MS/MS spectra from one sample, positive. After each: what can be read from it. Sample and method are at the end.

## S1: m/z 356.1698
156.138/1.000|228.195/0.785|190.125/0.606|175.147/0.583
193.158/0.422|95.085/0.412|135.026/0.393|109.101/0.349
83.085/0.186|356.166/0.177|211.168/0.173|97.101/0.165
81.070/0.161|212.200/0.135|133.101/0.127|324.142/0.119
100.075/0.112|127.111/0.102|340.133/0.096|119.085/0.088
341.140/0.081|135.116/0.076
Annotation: By mass alone: 156.138 C9H18NO+, 109.101 C8H13+, 95.085 C7H11+. Ranked ion formulas (unconfirmed): C18H30NO2S2+, score 0.80. If right, neutral C18H29NO2S2, [M+H]+. Retention time: 11.0 min.

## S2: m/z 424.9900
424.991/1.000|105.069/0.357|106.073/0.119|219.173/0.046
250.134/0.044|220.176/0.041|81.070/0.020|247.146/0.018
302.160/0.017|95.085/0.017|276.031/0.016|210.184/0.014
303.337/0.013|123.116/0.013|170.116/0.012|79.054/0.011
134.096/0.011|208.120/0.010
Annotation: By mass alone: 105.069 C8H9+, 81.070 C6H9+. Retention time: 11.0 min.

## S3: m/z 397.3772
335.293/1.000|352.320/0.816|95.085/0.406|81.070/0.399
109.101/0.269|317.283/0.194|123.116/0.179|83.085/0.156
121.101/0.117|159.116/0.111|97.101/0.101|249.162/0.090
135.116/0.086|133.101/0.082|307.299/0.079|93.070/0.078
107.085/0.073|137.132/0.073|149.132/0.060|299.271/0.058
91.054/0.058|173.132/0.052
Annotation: Losses from the precursor: C2H7N to 352.320. Best ion formula, uncertain: C24H49N2O2+. This ion alone may not settle the call. Retention time: 11.0 min.

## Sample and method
Acquired on: Q Exactive
Run type: blank
Method: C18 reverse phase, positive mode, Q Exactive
Dataset: Soil DOM
Tags: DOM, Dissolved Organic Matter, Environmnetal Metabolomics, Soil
